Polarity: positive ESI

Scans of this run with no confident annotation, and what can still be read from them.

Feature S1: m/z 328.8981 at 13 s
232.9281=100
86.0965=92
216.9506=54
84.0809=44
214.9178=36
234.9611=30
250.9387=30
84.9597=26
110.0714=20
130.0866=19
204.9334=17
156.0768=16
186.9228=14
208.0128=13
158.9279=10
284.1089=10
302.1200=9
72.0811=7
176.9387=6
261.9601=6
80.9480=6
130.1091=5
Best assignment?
Small ions: 110.0714 C5H8N3+, 86.0965 C5H12N+, 84.0809 C5H10N+, 72.0811 C4H10N+. Possible markers: 110.0714 (histidine immonium), 86.0965 (leucine or isoleucine immonium), 84.0809 (lysine or pipecolate immonium). No confident formula. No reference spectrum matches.

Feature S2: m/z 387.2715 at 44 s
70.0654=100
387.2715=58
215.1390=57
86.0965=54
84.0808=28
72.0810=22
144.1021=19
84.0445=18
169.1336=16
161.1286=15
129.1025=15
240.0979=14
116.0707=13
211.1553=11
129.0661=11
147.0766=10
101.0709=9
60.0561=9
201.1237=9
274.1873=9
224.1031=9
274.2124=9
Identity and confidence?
Tentatively isoleucylvalylarginine, CCC(C)C(N)C(=O)NC(C(=O)NC(CCCN=C(N)N)C(=O)O)C(C)C or a related isomer (C17H34N6O4, [M+H]+). Class: Polypeptides.
Peaks: m/z 70.0654 C4H8N+ | m/z 72.0810 C4H10N+ | m/z 84.0445 C4H6NO+ | m/z 84.0808 C5H10N+ | m/z 86.0965 C5H12N+ | m/z 101.0709 C4H9N2O+ | m/z 116.0707 C5H10NO2+ | m/z 129.0661 C5H9N2O2+ | m/z 129.1025 C6H13N2O+ | m/z 144.1021 C7H14NO2+ | m/z 147.0766 C5H11N2O3+ | m/z 161.1286 C7H17N2O2+ | m/z 169.1336 C9H17N2O+ | m/z 201.1237 C9H17N2O3+ | m/z 211.1553 C10H19N4O+ | m/z 215.1390 C10H19N2O3+ | m/z 274.1873 C11H24N5O3+ | m/z 274.2124 C13H28N3O3+ | m/z 387.2715 precursor

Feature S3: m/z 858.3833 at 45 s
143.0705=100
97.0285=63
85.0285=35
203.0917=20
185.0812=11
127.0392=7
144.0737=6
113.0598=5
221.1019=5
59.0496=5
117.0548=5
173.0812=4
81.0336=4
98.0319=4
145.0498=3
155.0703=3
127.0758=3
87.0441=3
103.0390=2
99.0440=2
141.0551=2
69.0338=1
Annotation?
Tentative composition C33H64NO24+.
Peaks: m/z 59.0496 C3H7O+ | m/z 85.0285 C4H5O2+ | m/z 97.0285 C5H5O2+ | m/z 113.0598 C6H9O2+ | m/z 117.0548 C5H9O3+ | m/z 127.0392 C6H7O3+ | m/z 143.0705 C7H11O3+ | m/z 185.0812 C9H13O4+ | m/z 203.0917 C9H15O5+ | m/z 221.1019 C9H17O6+

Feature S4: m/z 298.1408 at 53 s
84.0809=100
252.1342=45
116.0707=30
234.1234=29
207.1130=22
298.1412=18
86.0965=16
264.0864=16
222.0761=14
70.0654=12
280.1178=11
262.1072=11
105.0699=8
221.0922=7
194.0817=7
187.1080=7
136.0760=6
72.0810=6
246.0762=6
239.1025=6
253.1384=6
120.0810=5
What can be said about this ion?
Tentative composition C13H20N3O5+. Another ion of the same compound would help confirm this.
Peaks: m/z 70.0654 C4H8N+ | m/z 72.0810 C4H10N+ | m/z 84.0809 C5H10N+ | m/z 86.0965 C5H12N+ | m/z 105.0699 C8H9+ | m/z 116.0707 C5H10NO2+ | m/z 120.0810 C8H10N+ | m/z 136.0760 C8H10NO+ | m/z 187.1080 C8H15N2O3+ | m/z 194.0817 C10H12NO3+ | m/z 207.1130 C11H15N2O2+ (loss of C2H5NO3) | m/z 221.0922 C11H13N2O3+ (loss of C2H7NO2) | m/z 222.0761 C11H12NO4+ (loss of C2H8N2O) | m/z 234.1234 C12H16N3O2+ (loss of CH2O2 + H2O) | m/z 239.1025 C11H15N2O4+ (loss of C2H5NO) | m/z 252.1342 C12H18N3O3+ (loss of CH2O2) | m/z 298.1412 precursor

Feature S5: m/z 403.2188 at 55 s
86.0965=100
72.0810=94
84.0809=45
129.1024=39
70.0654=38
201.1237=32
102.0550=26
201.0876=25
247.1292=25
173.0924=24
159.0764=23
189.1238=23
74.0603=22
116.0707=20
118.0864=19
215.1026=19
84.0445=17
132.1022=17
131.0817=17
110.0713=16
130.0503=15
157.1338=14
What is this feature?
C17H31N4O7+; most likely C17H30N4O7 as [M+H]+. No structure assigned.
Peaks: m/z 70.0654 C4H8N+ | m/z 72.0810 C4H10N+ | m/z 74.0603 C3H8NO+ | m/z 84.0445 C4H6NO+ | m/z 84.0809 C5H10N+ | m/z 86.0965 C5H12N+ | m/z 102.0550 C4H8NO2+ | m/z 110.0713 C5H8N3+ | m/z 116.0707 C5H10NO2+ | m/z 118.0864 C5H12NO2+ | m/z 129.1024 C6H13N2O+ | m/z 130.0503 C5H8NO3+ | m/z 131.0817 C5H11N2O2+ | m/z 132.1022 C6H14NO2+ | m/z 157.1338 C8H17N2O+ | m/z 159.0764 C6H11N2O3+ | m/z 173.0924 C7H13N2O3+ | m/z 189.1238 C8H17N2O3+ | m/z 201.0876 C8H13N2O4+ | m/z 201.1237 C9H17N2O3+ | m/z 215.1026 C9H15N2O4+ | m/z 247.1292 C10H19N2O5+

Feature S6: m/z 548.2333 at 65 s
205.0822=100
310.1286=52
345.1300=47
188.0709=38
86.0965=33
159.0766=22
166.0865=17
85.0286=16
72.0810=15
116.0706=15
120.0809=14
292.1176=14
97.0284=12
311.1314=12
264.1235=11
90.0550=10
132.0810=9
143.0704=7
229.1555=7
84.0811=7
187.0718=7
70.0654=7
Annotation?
Small ions: 159.0766 C6H11N2O3+, 143.0704 C7H11O3+, 132.0810 C9H10N+, 120.0809 C8H10N+, 116.0706 C5H10NO2+, 97.0284 C5H5O2+, 90.0550 C3H8NO2+, 86.0965 C5H12N+, 85.0286 C4H5O2+, 84.0811 C5H10N+, 72.0810 C4H10N+, 70.0654 C4H8N+. Possible markers: 86.0965 (leucine or isoleucine immonium). No confident formula. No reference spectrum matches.

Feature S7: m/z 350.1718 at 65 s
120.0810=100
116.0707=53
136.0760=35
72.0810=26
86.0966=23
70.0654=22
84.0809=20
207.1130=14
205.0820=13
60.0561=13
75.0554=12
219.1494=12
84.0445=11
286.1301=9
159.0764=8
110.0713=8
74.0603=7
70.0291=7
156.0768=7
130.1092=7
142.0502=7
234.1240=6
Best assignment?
Small ions: 159.0764 C6H11N2O3+, 156.0768 C6H10N3O2+, 142.0502 C6H8NO3+, 136.0760 C8H10NO+, 120.0810 C8H10N+, 116.0707 C5H10NO2+, 110.0713 C5H8N3+, 86.0966 C5H12N+, 84.0809 C5H10N+, 84.0445 C4H6NO+, 75.0554 C2H7N2O+, 74.0603 C3H8NO+, 72.0810 C4H10N+, 70.0654 C4H8N+, 70.0291 C3H4NO+. Possible markers: 136.0760 (tyrosine immonium), 120.0810 (phenylalanine immonium), 86.0966 (leucine or isoleucine immonium). Ranked ion formulas (unconfirmed): C17H24N3O5+ (93% of fragment height). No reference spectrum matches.

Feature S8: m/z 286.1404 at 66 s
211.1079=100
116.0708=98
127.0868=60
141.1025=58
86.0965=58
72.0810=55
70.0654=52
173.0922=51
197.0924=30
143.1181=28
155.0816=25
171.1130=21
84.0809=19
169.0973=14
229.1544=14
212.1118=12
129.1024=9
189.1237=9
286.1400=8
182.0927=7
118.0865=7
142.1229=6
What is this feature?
Tentative composition C12H20N3O5+. Another ion of the same compound would help confirm this.
Peaks: m/z 70.0654 C4H8N+ | m/z 72.0810 C4H10N+ | m/z 84.0809 C5H10N+ | m/z 86.0965 C5H12N+ | m/z 116.0708 C5H10NO2+ | m/z 118.0865 C5H12NO2+ | m/z 127.0868 C6H11N2O+ | m/z 129.1024 C6H13N2O+ | m/z 141.1025 C7H13N2O+ | m/z 142.1229 C8H16NO+ | m/z 143.1181 C7H15N2O+ | m/z 155.0816 C7H11N2O2+ | m/z 169.0973 C8H13N2O2+ | m/z 171.1130 C8H15N2O2+ | m/z 173.0922 C7H13N2O3+ | m/z 182.0927 C8H12N3O2+ | m/z 189.1237 C8H17N2O3+ (loss of C4H3NO2) | m/z 197.0924 C9H13N2O3+ (loss of C3H7NO2) | m/z 211.1079 C10H15N2O3+ (loss of C2H5NO2) | m/z 286.1400 precursor

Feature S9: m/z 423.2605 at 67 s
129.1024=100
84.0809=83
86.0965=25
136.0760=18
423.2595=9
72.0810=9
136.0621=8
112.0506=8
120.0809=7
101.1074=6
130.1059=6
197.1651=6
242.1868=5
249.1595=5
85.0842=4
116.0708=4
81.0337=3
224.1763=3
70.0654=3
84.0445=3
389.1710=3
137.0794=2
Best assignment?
Tentatively Lys-Leu-Tyr, CC(C)CC(NC(=O)C(N)CCCCN)C(=O)NC(Cc1ccc(O)cc1)C(=O)O or a related isomer (C21H34N4O5, [M+H]+). Class: Polypeptides.
Peaks: m/z 72.0810 C4H10N+ | m/z 84.0809 C5H10N+ | m/z 86.0965 C5H12N+ | m/z 101.1074 C5H13N2+ | m/z 112.0506 C4H6N3O+ | m/z 120.0809 C8H10N+ | m/z 129.1024 C6H13N2O+ | m/z 136.0760 C8H10NO+ | m/z 197.1651 C11H21N2O+ | m/z 242.1868 C12H24N3O2+ | m/z 249.1595 C14H21N2O2+ | m/z 423.2595 precursor
Possible structures for C21H34N4O5 [M+H]+ (probability): Lys-Leu-Tyr, CC(C)CC(NC(=O)C(N)CCCCN)C(=O)NC(Cc1ccc(O)cc1)C(=O)O 24% | Lys-Ile-Tyr, CCC(C)C(NC(=O)C(N)CCCCN)C(=O)NC(Cc1ccc(O)cc1)C(=O)O 13% | Leu-Lys-Tyr, CC(C)CC(N)C(=O)NC(CCCCN)C(=O)NC(Cc1ccc(O)cc1)C(=O)O 11% | none of these 52%

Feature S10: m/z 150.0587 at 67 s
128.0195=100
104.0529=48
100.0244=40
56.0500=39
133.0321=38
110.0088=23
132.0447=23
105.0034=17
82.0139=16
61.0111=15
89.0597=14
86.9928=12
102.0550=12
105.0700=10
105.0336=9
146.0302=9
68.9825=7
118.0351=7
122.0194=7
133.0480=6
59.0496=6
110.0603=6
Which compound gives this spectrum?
Ion formula C5H12NO2S+; adduct and structure open. Possibly formed in the source. Some main peaks are unassigned, so the spectrum may be mixed.

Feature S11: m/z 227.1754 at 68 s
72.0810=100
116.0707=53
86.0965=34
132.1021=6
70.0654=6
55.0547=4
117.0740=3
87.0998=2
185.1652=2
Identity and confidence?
C12H23N2O2+; most likely C12H22N2O2 as [M+H]+. No structure assigned. Class: Carboxylic acids and derivatives.
Peaks: m/z 55.0547 C4H7+ | m/z 70.0654 C4H8N+ | m/z 72.0810 C4H10N+ | m/z 86.0965 C5H12N+ | m/z 116.0707 C5H10NO2+ | m/z 132.1021 C6H14NO2+ (loss of C6H9N)

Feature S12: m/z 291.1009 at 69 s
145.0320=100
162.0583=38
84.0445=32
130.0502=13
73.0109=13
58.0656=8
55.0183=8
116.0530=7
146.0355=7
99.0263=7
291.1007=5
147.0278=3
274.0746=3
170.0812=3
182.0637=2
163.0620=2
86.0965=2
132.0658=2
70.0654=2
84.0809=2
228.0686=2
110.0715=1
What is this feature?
Tentatively CC=CSCC(NC(=O)CCC(N)C(=O)O)C(=O)O (C11H18N2O5S, [M+H]+). Class: Carboxylic acids and derivatives.
Peaks: m/z 55.0183 C3H3O+ | m/z 58.0656 C3H8N+ | m/z 73.0109 C3H5S+ | m/z 84.0445 C4H6NO+ | m/z 99.0263 C5H7S+ | m/z 116.0530 C5H10NS+ | m/z 130.0502 C5H8NO3+ | m/z 145.0320 C6H9O2S+ | m/z 162.0583 C6H12NO2S+ | m/z 291.1007 precursor
Possible structures for C11H18N2O5S [M+H]+ (probability): CC=CSCC(NC(=O)CCC(N)C(=O)O)C(=O)O 66% | none of these 34%

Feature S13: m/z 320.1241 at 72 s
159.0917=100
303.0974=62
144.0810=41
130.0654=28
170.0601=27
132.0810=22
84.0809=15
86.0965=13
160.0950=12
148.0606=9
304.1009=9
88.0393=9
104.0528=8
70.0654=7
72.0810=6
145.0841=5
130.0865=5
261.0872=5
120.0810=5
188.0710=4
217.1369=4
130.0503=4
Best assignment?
Tentatively Tryptophyl-Aspartate, NC(Cc1c[nH]c2ccccc12)C(=O)NC(CC(=O)O)C(=O)O or a related isomer (C15H17N3O5, [M+H]+). Class: Carboxylic acids and derivatives.
Peaks: m/z 70.0654 C4H8N+ | m/z 72.0810 C4H10N+ | m/z 84.0809 C5H10N+ | m/z 86.0965 C5H12N+ | m/z 88.0393 C3H6NO2+ | m/z 120.0810 C8H10N+ | m/z 130.0654 C9H8N+ | m/z 130.0865 C6H12NO2+ | m/z 132.0810 C9H10N+ | m/z 144.0810 C10H10N+ | m/z 148.0606 C5H10NO4+ | m/z 159.0917 C10H11N2+ | m/z 170.0601 C11H8NO+ | m/z 188.0710 C11H10NO2+ | m/z 261.0872 C13H13N2O4+ (loss of C2H5NO) | m/z 303.0974 C15H15N2O5+ (loss of NH3)
Possible structures for C15H17N3O5 [M+H]+ (probability): Tryptophyl-Aspartate, NC(Cc1c[nH]c2ccccc12)C(=O)NC(CC(=O)O)C(=O)O 69% | none of these 31%

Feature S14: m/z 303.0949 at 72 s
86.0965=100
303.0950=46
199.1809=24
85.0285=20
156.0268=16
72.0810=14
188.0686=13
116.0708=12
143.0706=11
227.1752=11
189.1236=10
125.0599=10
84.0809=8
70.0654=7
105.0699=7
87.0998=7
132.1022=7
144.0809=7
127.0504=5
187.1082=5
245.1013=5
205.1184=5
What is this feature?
Tentative composition C13H16N2NaO5+. Class: Carboxylic acids and derivatives.
Peaks: m/z 70.0654 C4H8N+ | m/z 72.0810 C4H10N+ | m/z 84.0809 C5H10N+ | m/z 85.0285 C4H5O2+ | m/z 86.0965 C5H12N+ | m/z 105.0699 C8H9+ | m/z 116.0708 C5H10NO2+ | m/z 125.0599 C7H9O2+ | m/z 127.0504 C5H7N2O2+ | m/z 143.0706 C7H11O3+ | m/z 144.0809 C10H10N+ | m/z 156.0268 C4H7NNaO4+ | m/z 188.0686 C9H11NNaO2+ | m/z 303.0950 precursor

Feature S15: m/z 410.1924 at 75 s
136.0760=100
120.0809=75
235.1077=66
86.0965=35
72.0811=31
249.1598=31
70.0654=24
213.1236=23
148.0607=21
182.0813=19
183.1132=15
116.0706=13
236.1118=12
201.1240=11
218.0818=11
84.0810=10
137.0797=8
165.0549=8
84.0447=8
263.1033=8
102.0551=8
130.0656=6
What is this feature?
C19H28N3O7+; most likely C19H27N3O7 as [M+H]+. No structure assigned. Class: Polypeptides.
Peaks: m/z 70.0654 C4H8N+ | m/z 72.0811 C4H10N+ | m/z 84.0447 C4H6NO+ | m/z 84.0810 C5H10N+ | m/z 86.0965 C5H12N+ | m/z 102.0551 C4H8NO2+ | m/z 116.0706 C5H10NO2+ | m/z 120.0809 C8H10N+ | m/z 130.0656 C9H8N+ | m/z 136.0760 C8H10NO+ | m/z 148.0607 C5H10NO4+ | m/z 165.0549 C9H9O3+ | m/z 182.0813 C9H12NO3+ | m/z 183.1132 C9H15N2O2+ | m/z 201.1240 C9H17N2O3+ | m/z 213.1236 C10H17N2O3+ | m/z 218.0818 C12H12NO3+ | m/z 235.1077 C12H15N2O3+ | m/z 249.1598 C14H21N2O2+ | m/z 263.1033 C13H15N2O4+
Possible structures for C19H27N3O7 [M+H]+ (probability): Leu-Tyr-Asp, CC(C)CC(N)C(=O)NC(Cc1ccc(O)cc1)C(=O)NC(CC(=O)O)C(=O)O 25% | Ile-Tyr-Asp, CCC(C)C(N)C(=O)NC(Cc1ccc(O)cc1)C(=O)NC(CC(=O)O)C(=O)O 6% | none of these 69%

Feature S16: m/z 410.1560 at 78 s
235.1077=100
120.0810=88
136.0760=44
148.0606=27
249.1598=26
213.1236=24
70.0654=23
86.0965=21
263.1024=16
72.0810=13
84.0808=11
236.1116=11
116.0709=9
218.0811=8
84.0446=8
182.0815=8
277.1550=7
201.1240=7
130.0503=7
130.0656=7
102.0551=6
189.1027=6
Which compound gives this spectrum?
[M+H]+ of C18H23N3O8; probably Asp-Phe-Glu, NC(CC(=O)O)C(=O)NC(Cc1ccccc1)C(=O)NC(CCC(=O)O)C(=O)O or a near isomer.
Peaks: m/z 70.0654 C4H8N+ | m/z 72.0810 C4H10N+ | m/z 84.0446 C4H6NO+ | m/z 84.0808 C5H10N+ | m/z 86.0965 C5H12N+ | m/z 102.0551 C4H8NO2+ | m/z 116.0709 C5H10NO2+ | m/z 120.0810 C8H10N+ | m/z 130.0503 C5H8NO3+ | m/z 130.0656 C9H8N+ | m/z 136.0760 C8H10NO+ | m/z 148.0606 C5H10NO4+ | m/z 182.0815 C9H12NO3+ | m/z 189.1027 C11H13N2O+ | m/z 201.1240 C9H17N2O3+ | m/z 213.1236 C10H17N2O3+ | m/z 218.0811 C12H12NO3+ | m/z 235.1077 C12H15N2O3+ | m/z 249.1598 C14H21N2O2+ | m/z 263.1024 C13H15N2O4+ | m/z 277.1550 C15H21N2O3+
Possible structures for C18H23N3O8 [M+H]+ (probability): Asp-Phe-Glu, NC(CC(=O)O)C(=O)NC(Cc1ccccc1)C(=O)NC(CCC(=O)O)C(=O)O 70% | none of these 30%

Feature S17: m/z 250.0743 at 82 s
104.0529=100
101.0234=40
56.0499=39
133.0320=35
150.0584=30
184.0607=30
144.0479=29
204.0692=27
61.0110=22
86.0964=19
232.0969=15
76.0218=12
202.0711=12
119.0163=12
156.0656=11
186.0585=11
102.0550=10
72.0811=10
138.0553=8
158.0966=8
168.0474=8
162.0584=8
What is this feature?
[M+H]+ of C9H15NO5S, probably N-succinyl methionine, CSCCC(NC(=O)CCC(=O)O)C(=O)O. Class: Carboxylic acids and derivatives.
Peaks: m/z 56.0499 C3H6N+ | m/z 61.0110 C2H5S+ | m/z 72.0811 C4H10N+ | m/z 76.0218 C2H6NS+ | m/z 86.0964 C5H12N+ | m/z 101.0234 C4H5O3+ (piece *C(=O)CCC(=O)O) | m/z 102.0550 C4H8NO2+ | m/z 104.0529 C4H10NS+ | m/z 119.0163 C4H7O2S+ | m/z 133.0320 C5H9O2S+ (piece *C(CCSC)C(=O)O) | m/z 138.0553 C7H8NO2+ | m/z 144.0479 C6H10NOS+ | m/z 150.0584 C5H12NO2S+ (piece *NC(CCSC)C(=O)O) | m/z 156.0656 C7H10NO3+ (loss of C2H6O2S) | m/z 162.0584 C6H12NO2S+ (loss of C3H4O3) | m/z 168.0474 C8H10NOS+ (loss of CH6O4) | m/z 184.0607 C8H10NO4+ (loss of CH6OS) | m/z 186.0585 C8H12NO2S+ (loss of CH2O2 + H2O) | m/z 202.0711 C8H12NO5+ (loss of CH4S) | m/z 204.0692 C8H14NO3S+ (loss of CH2O2)
Possible structures for C9H15NO5S [M+H]+ (probability): N-succinyl methionine, CSCCC(NC(=O)CCC(=O)O)C(=O)O 72% | none of these 28%

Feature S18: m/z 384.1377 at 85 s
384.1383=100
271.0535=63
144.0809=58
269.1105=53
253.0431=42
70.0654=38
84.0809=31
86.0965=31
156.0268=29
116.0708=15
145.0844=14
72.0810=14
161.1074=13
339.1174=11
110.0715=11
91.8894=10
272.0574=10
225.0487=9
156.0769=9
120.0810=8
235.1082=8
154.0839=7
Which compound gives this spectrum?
C14H23N3NaO8+; most likely C14H23N3O8 as [M+Na]+. No structure assigned. Another ion of the same compound would help confirm this.
Peaks: m/z 70.0654 C4H8N+ | m/z 72.0810 C4H10N+ | m/z 84.0809 C5H10N+ | m/z 86.0965 C5H12N+ | m/z 110.0715 C5H8N3+ | m/z 116.0708 C5H10NO2+ | m/z 120.0810 C8H10N+ | m/z 144.0809 C10H10N+ | m/z 154.0839 C6H13NNaO2+ | m/z 156.0268 C4H7NNaO4+ | m/z 156.0769 C6H10N3O2+ | m/z 161.1074 C10H13N2+ | m/z 225.0487 C7H10N2NaO5+ | m/z 235.1082 C12H15N2O3+ | m/z 253.0431 C8H10N2NaO6+ | m/z 269.1105 C10H18N2NaO5+ | m/z 271.0535 C8H12N2NaO7+ | m/z 339.1174 C13H20N2NaO7+ (loss of CH3NO) | m/z 384.1383 precursor

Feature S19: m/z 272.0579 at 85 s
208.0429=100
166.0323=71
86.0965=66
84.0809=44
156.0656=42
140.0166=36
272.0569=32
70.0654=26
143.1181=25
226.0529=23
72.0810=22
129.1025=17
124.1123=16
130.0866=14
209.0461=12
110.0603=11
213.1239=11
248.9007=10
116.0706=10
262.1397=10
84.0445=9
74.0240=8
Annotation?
C11H14NO5S+; most likely C11H13NO5S as [M+H]+. No structure assigned. A better scan would help confirm this.
Peaks: m/z 70.0654 C4H8N+ | m/z 72.0810 C4H10N+ | m/z 74.0240 C2H4NO2+ | m/z 84.0445 C4H6NO+ | m/z 84.0809 C5H10N+ | m/z 110.0603 C6H8NO+ | m/z 116.0706 C5H10NO2+ | m/z 124.1123 C8H14N+ | m/z 140.0166 C6H6NOS+ | m/z 156.0656 C7H10NO3+ | m/z 166.0323 C8H8NOS+ | m/z 208.0429 C10H10NO2S+ (loss of CH2O2 + H2O) | m/z 226.0529 C10H12NO3S+ (loss of CH2O2) | m/z 272.0569 precursor
Possible structures for C11H13NO5S [M+H]+ (probability): CC(=O)Nc1ccc(O)c(SCC(O)C(=O)O)c1 (in silico) 16% | none of these 84%

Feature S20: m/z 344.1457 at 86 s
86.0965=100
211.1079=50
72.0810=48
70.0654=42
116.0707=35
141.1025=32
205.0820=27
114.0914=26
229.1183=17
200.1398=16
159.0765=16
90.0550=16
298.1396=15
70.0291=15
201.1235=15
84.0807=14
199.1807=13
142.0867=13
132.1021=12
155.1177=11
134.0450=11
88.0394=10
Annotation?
Tentative composition C14H22N3O7+.
Peaks: m/z 70.0291 C3H4NO+ | m/z 70.0654 C4H8N+ | m/z 72.0810 C4H10N+ | m/z 84.0807 C5H10N+ | m/z 86.0965 C5H12N+ | m/z 88.0394 C3H6NO2+ | m/z 90.0550 C3H8NO2+ | m/z 114.0914 C6H12NO+ | m/z 116.0707 C5H10NO2+ | m/z 132.1021 C6H14NO2+ | m/z 134.0450 C4H8NO4+ | m/z 141.1025 C7H13N2O+ | m/z 142.0867 C7H12NO2+ | m/z 155.1177 C8H15N2O+ | m/z 159.0765 C6H11N2O3+ | m/z 200.1398 C9H18N3O2+ | m/z 201.1235 C9H17N2O3+ | m/z 205.0820 C7H13N2O5+ | m/z 211.1079 C10H15N2O3+ | m/z 229.1183 C10H17N2O4+ | m/z 298.1396 C13H20N3O5+ (loss of CH2O2)

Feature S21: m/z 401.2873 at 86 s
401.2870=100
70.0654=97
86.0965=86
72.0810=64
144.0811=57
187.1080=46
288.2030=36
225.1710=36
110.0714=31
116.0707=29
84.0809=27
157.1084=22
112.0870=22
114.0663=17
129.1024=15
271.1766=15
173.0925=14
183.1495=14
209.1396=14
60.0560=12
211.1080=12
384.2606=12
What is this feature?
Tentatively Ile-Arg-Leu, CCC(C)C(N)C(=O)NC(CCCN=C(N)N)C(=O)NC(CC(C)C)C(=O)O or a related isomer (C18H36N6O4, [M+H]+). Class: Polypeptides.
Peaks: m/z 70.0654 C4H8N+ | m/z 72.0810 C4H10N+ | m/z 84.0809 C5H10N+ | m/z 86.0965 C5H12N+ | m/z 110.0714 C5H8N3+ | m/z 112.0870 C5H10N3+ | m/z 114.0663 C4H8N3O+ | m/z 116.0707 C5H10NO2+ | m/z 129.1024 C6H13N2O+ | m/z 144.0811 C10H10N+ | m/z 157.1084 C6H13N4O+ | m/z 173.0925 C7H13N2O3+ | m/z 183.1495 C10H19N2O+ | m/z 187.1080 C8H15N2O3+ | m/z 209.1396 C10H17N4O+ | m/z 211.1080 C10H15N2O3+ | m/z 225.1710 C11H21N4O+ | m/z 271.1766 C12H23N4O3+ | m/z 288.2030 C12H26N5O3+ | m/z 384.2606 C18H34N5O4+ (loss of NH3) | m/z 401.2870 precursor

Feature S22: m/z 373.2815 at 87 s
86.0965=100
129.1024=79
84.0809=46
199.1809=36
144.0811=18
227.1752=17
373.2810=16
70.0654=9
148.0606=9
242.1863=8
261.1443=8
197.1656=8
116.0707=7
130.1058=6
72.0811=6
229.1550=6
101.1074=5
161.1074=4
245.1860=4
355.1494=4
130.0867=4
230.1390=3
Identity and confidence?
C18H37N4O4+; most likely C18H36N4O4 as [M+H]+. No structure assigned. Class: Polypeptides.
Peaks: m/z 70.0654 C4H8N+ | m/z 72.0811 C4H10N+ | m/z 84.0809 C5H10N+ | m/z 86.0965 C5H12N+ | m/z 101.1074 C5H13N2+ | m/z 116.0707 C5H10NO2+ | m/z 129.1024 C6H13N2O+ | m/z 144.0811 C10H10N+ | m/z 148.0606 C5H10NO4+ | m/z 161.1074 C10H13N2+ | m/z 197.1656 C11H21N2O+ | m/z 199.1809 C11H23N2O+ | m/z 227.1752 C12H23N2O2+ | m/z 229.1550 C11H21N2O3+ | m/z 242.1863 C12H24N3O2+ | m/z 245.1860 C12H25N2O3+ | m/z 373.2810 precursor
Possible structures for C18H36N4O4 [M+H]+ (probability): Lys-Leu-Leu, CC(C)CC(NC(=O)C(CC(C)C)NC(=O)C(N)CCCCN)C(=O)O 8% | Lys-Leu-Ile, CCC(C)C(NC(=O)C(CC(C)C)NC(=O)C(N)CCCCN)C(=O)O 4% | Lys-Ile-Leu, CCC(C)C(NC(=O)C(N)CCCCN)C(=O)NC(CC(C)C)C(=O)O 4% | Lys-Ile-Ile, CCC(C)C(NC(=O)C(NC(=O)C(N)CCCCN)C(C)CC)C(=O)O 4% | none of these 80%
